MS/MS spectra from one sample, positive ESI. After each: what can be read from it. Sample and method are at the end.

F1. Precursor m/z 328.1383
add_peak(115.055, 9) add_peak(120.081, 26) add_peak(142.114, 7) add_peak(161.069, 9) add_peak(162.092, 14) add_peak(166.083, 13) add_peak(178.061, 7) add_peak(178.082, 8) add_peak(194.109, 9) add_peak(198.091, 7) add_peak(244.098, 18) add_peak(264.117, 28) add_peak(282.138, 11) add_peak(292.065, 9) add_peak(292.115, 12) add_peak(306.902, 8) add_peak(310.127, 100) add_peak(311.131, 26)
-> Mass differences fit H2O to 310.127. Best ion formula, uncertain: C15H22NO7+. Retention time: 33 s.

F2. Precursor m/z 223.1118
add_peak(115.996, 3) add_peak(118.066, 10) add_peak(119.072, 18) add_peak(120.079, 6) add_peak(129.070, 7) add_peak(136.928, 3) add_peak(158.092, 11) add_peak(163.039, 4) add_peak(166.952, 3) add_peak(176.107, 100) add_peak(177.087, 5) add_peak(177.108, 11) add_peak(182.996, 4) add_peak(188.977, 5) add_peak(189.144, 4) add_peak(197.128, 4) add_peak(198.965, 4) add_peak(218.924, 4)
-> Fragments with one fitting formula: 129.070 C10H9+. Retention time: 43 s.

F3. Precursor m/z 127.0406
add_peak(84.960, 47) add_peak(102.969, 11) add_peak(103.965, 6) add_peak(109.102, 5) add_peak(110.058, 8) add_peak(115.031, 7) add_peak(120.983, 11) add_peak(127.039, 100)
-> Reads as inorganic or metal-containing ion. Retention time: 44 s.

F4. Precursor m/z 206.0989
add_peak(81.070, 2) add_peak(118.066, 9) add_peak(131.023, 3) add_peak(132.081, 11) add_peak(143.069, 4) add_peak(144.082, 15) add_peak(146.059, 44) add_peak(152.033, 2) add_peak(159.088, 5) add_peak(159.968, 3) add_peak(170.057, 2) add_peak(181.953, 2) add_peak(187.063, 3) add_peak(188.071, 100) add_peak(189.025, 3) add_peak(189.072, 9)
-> Fragments with one fitting formula: 132.081 C9H10N+, 118.066 C8H8N+. Retention time: 54 s.

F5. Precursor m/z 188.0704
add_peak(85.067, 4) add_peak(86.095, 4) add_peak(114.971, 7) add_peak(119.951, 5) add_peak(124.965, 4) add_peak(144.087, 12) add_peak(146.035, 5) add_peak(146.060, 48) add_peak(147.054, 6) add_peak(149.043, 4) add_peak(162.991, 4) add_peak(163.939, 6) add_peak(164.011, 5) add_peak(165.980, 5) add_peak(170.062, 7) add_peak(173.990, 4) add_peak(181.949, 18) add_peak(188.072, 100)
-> Mass differences fit C2H2O to 146.060. The ion is C11H10NO2+. Retention time: 55 s.

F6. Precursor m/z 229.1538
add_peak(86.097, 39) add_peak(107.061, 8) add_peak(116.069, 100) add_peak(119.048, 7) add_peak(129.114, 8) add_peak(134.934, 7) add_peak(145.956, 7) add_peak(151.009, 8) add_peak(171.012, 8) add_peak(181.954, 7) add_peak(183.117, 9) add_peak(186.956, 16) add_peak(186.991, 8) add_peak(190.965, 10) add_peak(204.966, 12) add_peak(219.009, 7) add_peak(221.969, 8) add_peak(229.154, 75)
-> The ion is C11H21N2O3+. A better scan would help confirm this. Retention time: 60 s.

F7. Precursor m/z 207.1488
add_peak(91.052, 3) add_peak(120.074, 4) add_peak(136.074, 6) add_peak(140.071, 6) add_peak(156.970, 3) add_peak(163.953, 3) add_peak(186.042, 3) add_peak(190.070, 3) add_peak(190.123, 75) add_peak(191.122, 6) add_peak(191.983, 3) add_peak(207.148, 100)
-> Mass differences fit NH3 to 190.123. Likely formula C12H18N2O ([M+H]+, ion C12H19N2O+). A better scan would help confirm this. Retention time: 65 s.

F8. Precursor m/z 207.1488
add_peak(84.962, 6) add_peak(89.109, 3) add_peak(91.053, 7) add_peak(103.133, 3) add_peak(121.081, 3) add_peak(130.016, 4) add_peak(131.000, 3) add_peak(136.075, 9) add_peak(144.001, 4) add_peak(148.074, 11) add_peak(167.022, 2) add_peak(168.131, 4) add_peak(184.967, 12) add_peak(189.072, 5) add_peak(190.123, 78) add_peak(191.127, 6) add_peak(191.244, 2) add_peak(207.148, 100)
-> Mass differences fit NH3 to 190.123, C3H9N to 148.074. Likely formula C12H18N2O ([M+H]+, ion C12H19N2O+). A better scan would help confirm this. Retention time: 67 s.
Chance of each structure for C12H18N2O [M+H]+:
  N-(4-aminobutyl)-2-phenylacetamide, NCCCCNC(=O)Cc1ccccc1 (in silico): 0.20
  other: 0.80

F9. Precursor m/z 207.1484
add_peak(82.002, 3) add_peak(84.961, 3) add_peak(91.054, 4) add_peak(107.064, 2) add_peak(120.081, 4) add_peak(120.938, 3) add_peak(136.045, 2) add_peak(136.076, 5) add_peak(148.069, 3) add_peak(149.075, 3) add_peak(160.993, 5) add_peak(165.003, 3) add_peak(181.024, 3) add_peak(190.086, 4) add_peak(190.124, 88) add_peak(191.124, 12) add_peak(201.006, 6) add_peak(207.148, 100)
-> Likely formula C12H18N2O ([M+H]+, ion C12H19N2O+). Likely class: Benzene and substituted derivatives. A better scan would help confirm this. Retention time: 67 s.
Chance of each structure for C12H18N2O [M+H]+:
  N-(4-aminobutyl)-2-phenylacetamide, NCCCCNC(=O)Cc1ccccc1 (in silico): 0.20
  other: 0.80

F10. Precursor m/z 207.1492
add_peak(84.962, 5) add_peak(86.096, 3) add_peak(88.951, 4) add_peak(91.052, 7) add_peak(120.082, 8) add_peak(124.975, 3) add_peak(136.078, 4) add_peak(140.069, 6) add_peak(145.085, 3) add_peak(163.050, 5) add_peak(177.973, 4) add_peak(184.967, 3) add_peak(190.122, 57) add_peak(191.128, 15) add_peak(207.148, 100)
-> Mass differences fit NH3 to 190.122. Likely formula C12H18N2O ([M+H]+, ion C12H19N2O+). Likely class: Benzene and substituted derivatives. A better scan would help confirm this. Retention time: 70 s.
Chance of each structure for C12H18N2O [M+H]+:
  N-(4-aminobutyl)-2-phenylacetamide, NCCCCNC(=O)Cc1ccccc1 (in silico): 0.20
  other: 0.80

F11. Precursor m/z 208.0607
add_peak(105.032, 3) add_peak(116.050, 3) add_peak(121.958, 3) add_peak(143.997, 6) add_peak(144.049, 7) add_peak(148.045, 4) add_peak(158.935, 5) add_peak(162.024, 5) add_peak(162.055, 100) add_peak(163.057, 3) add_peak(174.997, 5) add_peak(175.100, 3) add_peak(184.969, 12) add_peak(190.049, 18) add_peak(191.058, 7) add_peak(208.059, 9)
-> Mass differences fit H2O to 190.049, CH2O2 to 162.055. Likely formula C10H9NO4 ([M+H]+, ion C10H10NO4+). A better scan would help confirm this. Retention time: 90 s.

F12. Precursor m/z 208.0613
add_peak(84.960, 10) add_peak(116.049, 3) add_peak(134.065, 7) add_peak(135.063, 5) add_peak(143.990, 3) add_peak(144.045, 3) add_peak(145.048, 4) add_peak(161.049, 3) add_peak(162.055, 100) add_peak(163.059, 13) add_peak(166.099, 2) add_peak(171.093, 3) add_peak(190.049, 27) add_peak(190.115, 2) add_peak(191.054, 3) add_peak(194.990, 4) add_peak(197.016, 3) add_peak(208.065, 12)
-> Mass differences fit CH2O2 to 162.055. The ion is C10H10NO4+. A better scan would help confirm this. Retention time: 94 s.

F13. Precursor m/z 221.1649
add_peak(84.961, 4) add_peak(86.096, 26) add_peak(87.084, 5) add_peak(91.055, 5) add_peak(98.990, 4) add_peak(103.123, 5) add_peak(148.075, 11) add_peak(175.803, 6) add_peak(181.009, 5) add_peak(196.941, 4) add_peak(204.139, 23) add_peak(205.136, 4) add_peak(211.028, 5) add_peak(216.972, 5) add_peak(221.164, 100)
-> Mass differences fit NH3 to 204.139. Likely formula C13H20N2O ([M+H]+, ion C13H21N2O+). Likely class: Benzene and substituted derivatives. A better scan would help confirm this. Retention time: 100 s.
Chance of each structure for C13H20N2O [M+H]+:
  N-(5-aminopentyl)-2-phenylacetamide, NCCCCCNC(=O)Cc1ccccc1 (in silico): 0.11
  N-(5-aminopentyl)-4-methylbenzamide, Cc1ccc(C(=O)NCCCCCN)cc1: 0.08
  N-(5-aminopentyl)-2-methylbenzamide, Cc1ccccc1C(=O)NCCCCCN: 0.03
  other: 0.78

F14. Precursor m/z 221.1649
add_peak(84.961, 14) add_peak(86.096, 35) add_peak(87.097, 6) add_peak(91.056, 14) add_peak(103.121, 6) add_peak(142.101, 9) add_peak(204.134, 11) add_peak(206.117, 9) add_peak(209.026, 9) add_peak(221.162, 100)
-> Fragments with one fitting formula: 91.056 C7H7+, 86.096 C5H12N+. Retention time: 100 s.

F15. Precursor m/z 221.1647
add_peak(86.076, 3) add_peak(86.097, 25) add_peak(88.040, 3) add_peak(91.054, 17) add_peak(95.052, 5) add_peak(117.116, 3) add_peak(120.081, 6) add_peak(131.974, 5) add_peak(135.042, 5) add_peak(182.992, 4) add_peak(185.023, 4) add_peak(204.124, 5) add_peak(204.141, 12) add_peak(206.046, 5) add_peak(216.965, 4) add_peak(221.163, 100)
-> Assigned ions: 120.081 C8H10N+, 91.054 C7H7+, 86.097 C5H12N+. [M+H]+ of C13H20N2O; a weak lead is prilocaine, CCCNC(C)C(=O)Nc1ccccc1C or something close to it. Retention time: 105 s.

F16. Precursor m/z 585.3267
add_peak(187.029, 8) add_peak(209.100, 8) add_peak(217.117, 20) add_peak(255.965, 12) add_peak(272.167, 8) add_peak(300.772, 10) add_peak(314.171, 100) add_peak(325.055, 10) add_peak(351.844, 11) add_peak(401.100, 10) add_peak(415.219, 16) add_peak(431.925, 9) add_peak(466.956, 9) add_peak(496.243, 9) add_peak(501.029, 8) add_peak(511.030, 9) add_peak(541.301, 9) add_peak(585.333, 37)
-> Likely formula C26H44N6O9 ([M+H]+, ion C26H45N6O9+). A better scan would help confirm this. Retention time: 111 s.
Chance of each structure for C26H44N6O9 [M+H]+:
  CC(N)C(=O)NC(C(=O)NC(C(=O)N1CCCC1C(=O)N1CCCC1C(=O)NC(C(=O)O)C(C)O)C(C)O)C(C)C (in silico): 0.14
  other: 0.86

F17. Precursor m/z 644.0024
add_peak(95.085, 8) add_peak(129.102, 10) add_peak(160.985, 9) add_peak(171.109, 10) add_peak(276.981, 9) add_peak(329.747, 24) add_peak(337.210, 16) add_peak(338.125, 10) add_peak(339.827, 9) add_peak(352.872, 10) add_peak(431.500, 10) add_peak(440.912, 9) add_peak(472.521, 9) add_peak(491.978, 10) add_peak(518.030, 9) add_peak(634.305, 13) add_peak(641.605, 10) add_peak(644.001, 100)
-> Fragments with one fitting formula: 95.085 C7H11+. Retention time: 127 s.

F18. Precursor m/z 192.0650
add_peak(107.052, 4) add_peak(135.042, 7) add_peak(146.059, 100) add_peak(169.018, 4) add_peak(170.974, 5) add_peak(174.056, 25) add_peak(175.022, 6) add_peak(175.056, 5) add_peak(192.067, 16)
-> Mass differences fit CH2O2 to 146.059. Fragment formulas: 174.056 C10H8NO2+, 146.059 C9H8NO+. Likely (2-oxo-2,3-dihydro-1H-indol-3-yl)acetic acid, O=C(O)CC1C(O)=Nc2ccccc21 (C10H9NO3, [M+H]+). Likely class: Indoles and derivatives. Retention time: 129 s.
Chance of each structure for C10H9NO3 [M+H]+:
  (2-oxo-2,3-dihydro-1H-indol-3-yl)acetic acid, O=C(O)CC1C(O)=Nc2ccccc21: 0.76
  4-hydroxy-1,2-dihydroquinoline-2-carboxylic acid, O=C(O)C1C=C(O)c2ccccc2N1: 0.03
  other: 0.21

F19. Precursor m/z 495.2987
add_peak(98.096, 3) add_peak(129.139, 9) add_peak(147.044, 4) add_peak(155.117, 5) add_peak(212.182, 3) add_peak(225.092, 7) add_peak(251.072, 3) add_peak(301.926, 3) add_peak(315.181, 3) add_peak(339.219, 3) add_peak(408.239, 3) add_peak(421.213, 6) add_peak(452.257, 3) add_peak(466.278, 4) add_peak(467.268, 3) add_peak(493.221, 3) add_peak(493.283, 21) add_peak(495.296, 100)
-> Mass differences fit C2H4 to 467.268. Likely formula C28H38N4O4 ([M+H]+, ion C28H39N4O4+). A better scan would help confirm this. Retention time: 137 s.
Chance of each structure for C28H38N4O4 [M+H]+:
  O=C1CC(c2ccc(O)cc2)NCCCNCCCCN(C(=O)C=Cc2ccc(O)cc2)CCCN1: 0.08
  O=C1CC2NCCCNCCCCN(CCCN1)C(=O)CCc1ccc(O)c(c1)Oc1ccc2cc1 (in silico): 0.08
  other: 0.84

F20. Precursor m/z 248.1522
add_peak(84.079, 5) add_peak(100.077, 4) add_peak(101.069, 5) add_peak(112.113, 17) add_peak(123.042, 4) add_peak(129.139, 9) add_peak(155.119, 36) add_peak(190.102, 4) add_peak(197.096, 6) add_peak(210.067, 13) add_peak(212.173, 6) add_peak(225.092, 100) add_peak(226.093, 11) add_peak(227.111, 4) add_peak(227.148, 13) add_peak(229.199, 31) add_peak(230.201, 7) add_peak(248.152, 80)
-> Fragments with one fitting formula: 155.119 C8H15N2O+, 129.139 C7H17N2+, 112.113 C7H14N+. Retention time: 140 s.

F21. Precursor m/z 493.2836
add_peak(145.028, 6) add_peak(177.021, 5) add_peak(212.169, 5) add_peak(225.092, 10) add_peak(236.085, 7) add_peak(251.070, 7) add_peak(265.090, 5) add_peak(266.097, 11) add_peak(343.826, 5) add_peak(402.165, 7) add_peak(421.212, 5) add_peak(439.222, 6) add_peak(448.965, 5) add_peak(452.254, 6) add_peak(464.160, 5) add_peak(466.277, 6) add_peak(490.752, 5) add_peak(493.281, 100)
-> Best ion formula, uncertain: C28H37N4O4+. A better scan would help confirm this. Retention time: 145 s.

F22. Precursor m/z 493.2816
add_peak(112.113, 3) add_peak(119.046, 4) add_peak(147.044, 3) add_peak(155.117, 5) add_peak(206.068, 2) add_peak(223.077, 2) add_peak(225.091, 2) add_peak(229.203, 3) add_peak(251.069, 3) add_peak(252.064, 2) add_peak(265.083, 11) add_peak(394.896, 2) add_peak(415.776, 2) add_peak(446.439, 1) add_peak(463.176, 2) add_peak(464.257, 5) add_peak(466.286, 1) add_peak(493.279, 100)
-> [M+H]+ of C28H36N4O4; a weak lead is O=C1C2c3cc(ccc3OC2c2ccc(O)cc2)C2CC(O)=NCCCN1CCCCNCCCN2 or something close to it. A better scan would help confirm this. Retention time: 146 s.
Chance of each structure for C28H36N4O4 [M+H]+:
  O=C1C2c3cc(ccc3OC2c2ccc(O)cc2)C2CC(O)=NCCCN1CCCCNCCCN2: 0.34
  O=C1CC2NCCCNCCCCN(CCCN1)C(=O)C1c3c(cccc32)OC1c1ccc(O)cc1: 0.10
  O=C1CC2NCCCNCCCCN(CCCN1)C(=O)C=Cc1ccc(O)c(c1)Oc1ccc2cc1: 0.05
  other: 0.51

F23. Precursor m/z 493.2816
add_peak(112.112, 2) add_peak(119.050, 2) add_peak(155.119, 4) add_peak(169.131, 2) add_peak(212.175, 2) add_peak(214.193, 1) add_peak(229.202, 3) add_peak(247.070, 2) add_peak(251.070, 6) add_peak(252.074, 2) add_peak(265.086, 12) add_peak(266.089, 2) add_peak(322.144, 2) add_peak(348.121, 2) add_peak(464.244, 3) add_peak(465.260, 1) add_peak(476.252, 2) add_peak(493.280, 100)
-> [M+H]+ of C28H36N4O4; a weak lead is O=C1C2c3cc(ccc3OC2c2ccc(O)cc2)C2CC(O)=NCCCN1CCCCNCCCN2 or something close to it. A better scan would help confirm this. Retention time: 147 s.
Chance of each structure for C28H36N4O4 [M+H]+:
  O=C1C2c3cc(ccc3OC2c2ccc(O)cc2)C2CC(O)=NCCCN1CCCCNCCCN2: 0.34
  O=C1CC2NCCCNCCCCN(CCCN1)C(=O)C1c3c(cccc32)OC1c1ccc(O)cc1: 0.10
  O=C1CC2NCCCNCCCCN(CCCN1)C(=O)C=Cc1ccc(O)c(c1)Oc1ccc2cc1: 0.05
  other: 0.51

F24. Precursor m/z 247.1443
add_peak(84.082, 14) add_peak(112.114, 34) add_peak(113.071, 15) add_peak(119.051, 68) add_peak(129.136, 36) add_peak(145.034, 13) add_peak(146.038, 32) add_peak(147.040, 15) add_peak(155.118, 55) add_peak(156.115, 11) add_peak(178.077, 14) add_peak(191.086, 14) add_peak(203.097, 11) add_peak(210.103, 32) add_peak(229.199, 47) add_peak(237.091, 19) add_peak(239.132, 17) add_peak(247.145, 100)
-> Best ion formula, uncertain: C14H19N2O2+. A better scan would help confirm this. Retention time: 148 s.

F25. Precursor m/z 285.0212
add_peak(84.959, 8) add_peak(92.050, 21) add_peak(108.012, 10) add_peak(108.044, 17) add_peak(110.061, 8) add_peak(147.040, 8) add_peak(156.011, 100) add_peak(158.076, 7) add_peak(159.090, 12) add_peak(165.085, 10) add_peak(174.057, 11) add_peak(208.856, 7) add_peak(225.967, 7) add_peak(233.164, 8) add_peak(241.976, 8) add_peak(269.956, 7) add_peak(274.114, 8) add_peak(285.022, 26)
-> Main product ions: 156.011 C6H6NO2S+, 108.044 C6H6NO+, 92.050 C6H6N+. Tentatively Sulfachloropyridazine, Nc1ccc(S(=O)(=O)Nc2ccc(Cl)nn2)cc1 (C10H9ClN4O2S, [M+H]+). Likely class: Benzene and substituted derivatives. Retention time: 151 s.
Chance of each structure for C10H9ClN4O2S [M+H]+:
  Sulfachloropyridazine, Nc1ccc(S(=O)(=O)Nc2ccc(Cl)nn2)cc1: 0.56
  Sulfaclozine, Nc1ccc(S(=O)(=O)Nc2cncc(Cl)n2)cc1: 0.25
  other: 0.19

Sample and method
Organism: Homo sapiens
Mass spectrometer: impact
Preparation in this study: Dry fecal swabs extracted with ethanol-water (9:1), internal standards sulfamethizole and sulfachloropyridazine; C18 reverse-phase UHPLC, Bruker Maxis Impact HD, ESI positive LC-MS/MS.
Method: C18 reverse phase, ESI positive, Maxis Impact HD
Clinical group: healthy
Time: day 2
Material: feces
Extract: ethanol-water (9:1)
Project: Malawi Legume Study
Keywords: Stool, metabolomics
Repository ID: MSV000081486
